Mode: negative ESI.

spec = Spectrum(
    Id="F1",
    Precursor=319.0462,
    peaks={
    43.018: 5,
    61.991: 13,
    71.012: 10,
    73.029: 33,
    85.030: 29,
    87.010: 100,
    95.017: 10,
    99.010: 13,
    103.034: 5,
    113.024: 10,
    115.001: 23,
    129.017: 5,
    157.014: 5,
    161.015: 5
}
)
Small ions: 99.010 C4H3O3-, 87.010 C3H3O3-, 73.029 C3H5O2-. Retention time: 5.7 min.

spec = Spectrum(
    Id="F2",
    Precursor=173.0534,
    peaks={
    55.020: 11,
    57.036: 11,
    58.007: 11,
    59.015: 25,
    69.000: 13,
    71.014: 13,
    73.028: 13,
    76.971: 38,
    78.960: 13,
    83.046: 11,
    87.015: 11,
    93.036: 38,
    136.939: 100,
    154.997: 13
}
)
Small ions: 59.015 C2H3O2-. Retention time: 5.7 min.

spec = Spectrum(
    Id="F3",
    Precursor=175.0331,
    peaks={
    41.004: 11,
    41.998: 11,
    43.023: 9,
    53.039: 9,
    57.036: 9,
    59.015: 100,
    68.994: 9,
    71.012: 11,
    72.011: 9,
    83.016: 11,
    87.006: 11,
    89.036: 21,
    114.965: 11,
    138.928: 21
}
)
Small ions: 72.011 C2H2NO2-. Retention time: 5.7 min.

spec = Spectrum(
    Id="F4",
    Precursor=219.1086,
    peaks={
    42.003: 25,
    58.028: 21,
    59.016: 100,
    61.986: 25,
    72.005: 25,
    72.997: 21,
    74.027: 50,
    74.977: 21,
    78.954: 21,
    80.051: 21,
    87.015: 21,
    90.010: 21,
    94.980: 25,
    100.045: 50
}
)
Small ions: 59.016 C2H3O2-. Retention time: 5.7 min.

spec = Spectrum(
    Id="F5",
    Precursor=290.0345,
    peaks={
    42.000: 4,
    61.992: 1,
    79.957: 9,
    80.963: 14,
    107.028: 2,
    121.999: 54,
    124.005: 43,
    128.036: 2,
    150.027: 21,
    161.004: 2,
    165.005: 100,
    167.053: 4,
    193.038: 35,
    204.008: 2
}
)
Unassigned. Retention time: 5.7 min.

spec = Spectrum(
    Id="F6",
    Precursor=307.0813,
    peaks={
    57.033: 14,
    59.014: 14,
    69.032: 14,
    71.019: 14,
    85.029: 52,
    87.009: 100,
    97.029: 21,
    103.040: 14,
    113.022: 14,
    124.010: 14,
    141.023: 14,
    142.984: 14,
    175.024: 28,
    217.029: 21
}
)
Ion formula probably C15H15O7-. Retention time: 5.7 min.
Peak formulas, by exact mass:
- 103.040: C4H7O3-
- 97.029: C5H5O2-
- 87.009: C3H3O3-
- 85.029: C4H5O2-
- 59.014: C2H3O2-

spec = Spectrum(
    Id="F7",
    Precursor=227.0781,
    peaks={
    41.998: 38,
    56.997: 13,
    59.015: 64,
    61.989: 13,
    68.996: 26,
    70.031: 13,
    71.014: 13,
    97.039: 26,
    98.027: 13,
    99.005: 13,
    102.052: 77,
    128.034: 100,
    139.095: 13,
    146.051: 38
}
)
Small ions: 98.027 C4H4NO2-, 71.014 C3H3O2-, 70.031 C3H4NO-, 59.015 C2H3O2-, 56.997 C2HO2-. Retention time: 5.7 min.

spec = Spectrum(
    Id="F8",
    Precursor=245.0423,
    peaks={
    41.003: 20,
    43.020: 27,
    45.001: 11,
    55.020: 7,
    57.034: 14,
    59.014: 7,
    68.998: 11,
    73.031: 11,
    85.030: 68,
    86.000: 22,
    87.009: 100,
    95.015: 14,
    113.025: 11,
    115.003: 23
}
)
Candidate ion formulas, none certain: C11H8F3O3- (82% of fragment height). Small ions: 87.009 C3H3O3-, 73.031 C3H5O2-, 59.014 C2H3O2-, 57.034 C3H5O-, 55.020 C3H3O-, 43.020 C2H3O-, 41.003 C2HO-. Retention time: 5.7 min.

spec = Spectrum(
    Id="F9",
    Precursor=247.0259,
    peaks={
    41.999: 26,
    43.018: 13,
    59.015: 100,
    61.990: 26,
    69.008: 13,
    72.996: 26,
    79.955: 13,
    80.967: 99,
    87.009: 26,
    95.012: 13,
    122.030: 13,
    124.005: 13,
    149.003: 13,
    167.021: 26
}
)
Small ions: 87.009 C3H3O3-, 59.015 C2H3O2-, 43.018 C2H3O-. Retention time: 5.7 min.

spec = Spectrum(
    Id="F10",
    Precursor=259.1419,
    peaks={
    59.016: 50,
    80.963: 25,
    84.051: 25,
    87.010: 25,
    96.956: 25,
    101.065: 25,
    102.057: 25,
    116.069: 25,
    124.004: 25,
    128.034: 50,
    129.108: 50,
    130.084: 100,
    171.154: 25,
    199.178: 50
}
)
Small ions: 102.057 C4H8NO2-, 59.016 C2H3O2-. Retention time: 5.7 min.

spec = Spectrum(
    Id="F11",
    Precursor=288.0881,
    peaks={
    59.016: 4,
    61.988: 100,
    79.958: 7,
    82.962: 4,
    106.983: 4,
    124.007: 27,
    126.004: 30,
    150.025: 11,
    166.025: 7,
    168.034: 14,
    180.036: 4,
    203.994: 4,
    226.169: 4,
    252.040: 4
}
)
Candidate ion formulas, none certain: C12H18NO5S- (76% of fragment height). Retention time: 5.7 min.

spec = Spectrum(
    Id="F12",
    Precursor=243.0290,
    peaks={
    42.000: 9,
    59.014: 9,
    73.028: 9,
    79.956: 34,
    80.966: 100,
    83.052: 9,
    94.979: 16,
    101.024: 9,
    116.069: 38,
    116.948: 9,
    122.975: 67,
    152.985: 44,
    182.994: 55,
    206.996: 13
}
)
Small ions: 59.014 C2H3O2-. Retention time: 5.8 min.

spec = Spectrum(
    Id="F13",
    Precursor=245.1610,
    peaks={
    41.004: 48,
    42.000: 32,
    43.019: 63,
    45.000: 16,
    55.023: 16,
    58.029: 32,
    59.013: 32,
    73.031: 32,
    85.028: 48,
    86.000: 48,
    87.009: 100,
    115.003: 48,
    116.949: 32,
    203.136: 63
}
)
Small ions: 73.031 C3H5O2-, 58.029 C2H4NO-, 43.019 C2H3O-, 41.004 C2HO-. The spectrum may be mixed. Retention time: 5.8 min.

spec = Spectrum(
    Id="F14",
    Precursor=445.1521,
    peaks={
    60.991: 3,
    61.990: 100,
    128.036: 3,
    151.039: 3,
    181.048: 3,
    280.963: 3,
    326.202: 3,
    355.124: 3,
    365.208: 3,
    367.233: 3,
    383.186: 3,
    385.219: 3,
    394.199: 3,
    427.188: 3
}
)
Ion formula probably C23H26ClN2O5-. Retention time: 5.8 min.

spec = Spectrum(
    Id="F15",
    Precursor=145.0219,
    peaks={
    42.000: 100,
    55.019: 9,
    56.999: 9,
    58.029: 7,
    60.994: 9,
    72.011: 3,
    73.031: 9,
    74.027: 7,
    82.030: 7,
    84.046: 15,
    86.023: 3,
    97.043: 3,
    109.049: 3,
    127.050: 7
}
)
Small ions: 73.031 C3H5O2-. Retention time: 5.9 min.

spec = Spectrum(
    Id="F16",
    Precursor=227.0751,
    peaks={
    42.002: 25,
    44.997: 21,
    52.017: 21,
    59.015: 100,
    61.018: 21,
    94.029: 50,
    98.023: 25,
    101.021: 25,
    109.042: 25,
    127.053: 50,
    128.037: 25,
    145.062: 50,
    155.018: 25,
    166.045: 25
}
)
Small ions: 145.062 C5H9N2O3-, 59.015 C2H3O2-. Retention time: 5.9 min.

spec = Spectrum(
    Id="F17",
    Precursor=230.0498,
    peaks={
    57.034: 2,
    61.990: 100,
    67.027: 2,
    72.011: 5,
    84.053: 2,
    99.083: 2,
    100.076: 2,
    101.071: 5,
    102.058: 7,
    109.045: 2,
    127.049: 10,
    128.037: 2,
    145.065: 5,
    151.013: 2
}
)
Candidate ion formulas, none certain: C9H12NO4S- (62% of fragment height). Small ions: 102.058 C4H8NO2-. Retention time: 5.9 min.

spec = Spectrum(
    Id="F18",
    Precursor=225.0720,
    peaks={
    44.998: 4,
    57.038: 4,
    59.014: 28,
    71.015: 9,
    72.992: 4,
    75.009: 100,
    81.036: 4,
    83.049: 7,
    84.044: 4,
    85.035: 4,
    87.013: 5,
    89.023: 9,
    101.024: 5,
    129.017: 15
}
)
Candidate ion formulas, none certain: C6H13N2O7- (64% of fragment height); C8H18O3PS- (57% of fragment height). Small ions: 75.009 C2H3O3-, 71.015 C3H3O2-, 59.014 C2H3O2-. Retention time: 5.9 min.

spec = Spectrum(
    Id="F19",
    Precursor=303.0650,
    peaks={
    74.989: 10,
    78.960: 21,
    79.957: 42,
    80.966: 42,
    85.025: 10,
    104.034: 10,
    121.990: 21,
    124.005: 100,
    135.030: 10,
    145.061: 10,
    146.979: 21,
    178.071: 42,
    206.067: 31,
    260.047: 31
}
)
Candidate ion formulas, none certain: C11H15N2O6S- (75% of fragment height). Small ions: 145.061 C5H9N2O3-. Retention time: 5.9 min.

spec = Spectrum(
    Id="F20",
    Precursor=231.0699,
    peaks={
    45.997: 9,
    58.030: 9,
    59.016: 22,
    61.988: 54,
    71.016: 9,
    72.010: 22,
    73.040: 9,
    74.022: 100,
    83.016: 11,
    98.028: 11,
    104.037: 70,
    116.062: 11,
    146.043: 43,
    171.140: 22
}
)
Small ions: 83.016 C4H3O2-, 73.040 C2H5N2O-, 72.010 C2H2NO2-, 59.016 C2H3O2-. Retention time: 5.9 min.

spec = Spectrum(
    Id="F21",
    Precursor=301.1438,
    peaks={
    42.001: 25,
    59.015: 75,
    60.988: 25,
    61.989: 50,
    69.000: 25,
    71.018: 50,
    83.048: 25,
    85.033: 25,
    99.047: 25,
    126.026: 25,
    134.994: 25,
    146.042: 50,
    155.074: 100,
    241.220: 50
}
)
Ion formula probably C18H21O4-. Much of the strong signal is not assigned to this ion. Retention time: 5.9 min.

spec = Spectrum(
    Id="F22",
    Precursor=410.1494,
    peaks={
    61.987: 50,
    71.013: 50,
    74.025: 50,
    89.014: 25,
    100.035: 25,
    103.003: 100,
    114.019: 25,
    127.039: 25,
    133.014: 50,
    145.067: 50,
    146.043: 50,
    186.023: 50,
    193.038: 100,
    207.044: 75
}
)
Small ions: 114.019 C4H4NO3-, 103.003 C3H3O4-, 74.025 C2H4NO2-, 71.013 C3H3O2-. Retention time: 5.9 min.

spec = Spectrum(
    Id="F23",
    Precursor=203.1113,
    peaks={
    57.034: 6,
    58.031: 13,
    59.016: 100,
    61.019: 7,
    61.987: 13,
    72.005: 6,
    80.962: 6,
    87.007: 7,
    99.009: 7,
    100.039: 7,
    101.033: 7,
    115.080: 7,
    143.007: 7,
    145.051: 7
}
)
Small ions: 59.016 C2H3O2-, 57.034 C3H5O-. Retention time: 6.0 min.

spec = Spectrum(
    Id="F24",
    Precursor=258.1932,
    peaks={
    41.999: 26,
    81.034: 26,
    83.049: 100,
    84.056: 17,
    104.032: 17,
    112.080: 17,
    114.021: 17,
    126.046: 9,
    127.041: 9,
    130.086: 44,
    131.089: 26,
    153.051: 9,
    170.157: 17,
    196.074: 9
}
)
Candidate ion formulas, none certain: C11H24N5O2- (50% of fragment height). Small ions: 84.056 C3H6N3-. Retention time: 6.0 min.

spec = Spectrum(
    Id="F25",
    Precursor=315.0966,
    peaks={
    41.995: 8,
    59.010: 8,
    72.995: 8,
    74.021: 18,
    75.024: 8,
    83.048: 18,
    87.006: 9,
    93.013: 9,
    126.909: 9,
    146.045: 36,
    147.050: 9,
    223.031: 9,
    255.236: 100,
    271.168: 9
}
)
Small ions: 72.995 C2HO3-. Retention time: 6.0 min.

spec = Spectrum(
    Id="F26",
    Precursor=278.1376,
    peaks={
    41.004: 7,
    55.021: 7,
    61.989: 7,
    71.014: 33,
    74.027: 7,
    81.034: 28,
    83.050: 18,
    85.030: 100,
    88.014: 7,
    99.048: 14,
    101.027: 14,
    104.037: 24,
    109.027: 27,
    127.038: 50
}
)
Small ions: 71.014 C3H3O2-, 41.004 C2HO-. Retention time: 6.0 min.

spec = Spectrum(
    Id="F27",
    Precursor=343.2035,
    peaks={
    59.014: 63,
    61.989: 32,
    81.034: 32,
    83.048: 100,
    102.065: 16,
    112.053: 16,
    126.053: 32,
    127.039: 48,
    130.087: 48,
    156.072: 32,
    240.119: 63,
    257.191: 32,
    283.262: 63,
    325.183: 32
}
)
Small ions: 59.014 C2H3O2-. Retention time: 6.0 min.

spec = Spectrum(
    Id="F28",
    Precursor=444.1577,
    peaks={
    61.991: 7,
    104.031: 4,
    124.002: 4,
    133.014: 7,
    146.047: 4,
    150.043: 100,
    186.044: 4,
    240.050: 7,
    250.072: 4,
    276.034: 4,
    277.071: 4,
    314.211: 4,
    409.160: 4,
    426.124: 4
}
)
Candidate ion formulas, none certain: C23H27FN3OS2- (86% of fragment height). If right, neutral C23H28FN3OS2, [M-H]-. Retention time: 6.0 min.

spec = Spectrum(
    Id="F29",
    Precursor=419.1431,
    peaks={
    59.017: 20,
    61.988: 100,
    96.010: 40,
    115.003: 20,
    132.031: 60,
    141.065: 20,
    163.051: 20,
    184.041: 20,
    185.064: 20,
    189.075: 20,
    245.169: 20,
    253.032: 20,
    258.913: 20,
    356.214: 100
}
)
Small ions: 115.003 C4H3O4-, 96.010 C4H2NO2-. Retention time: 6.0 min.

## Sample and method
Species: Haliotis discus hannai
Instrument: ABI Sciex 5600 TripleTOF
This injection: acclimation: 30 °C for 62 days; treatment: 31 °C acute heat for 3 hours; material: hepatopancreas; method: negative ion mode, HILIC; chromatography: HILIC; Acquity UPLC BEH Amide (100 x 2.1mm, 1.7µm); heat exposure: group H exposure to 31°C for 3hours
Project: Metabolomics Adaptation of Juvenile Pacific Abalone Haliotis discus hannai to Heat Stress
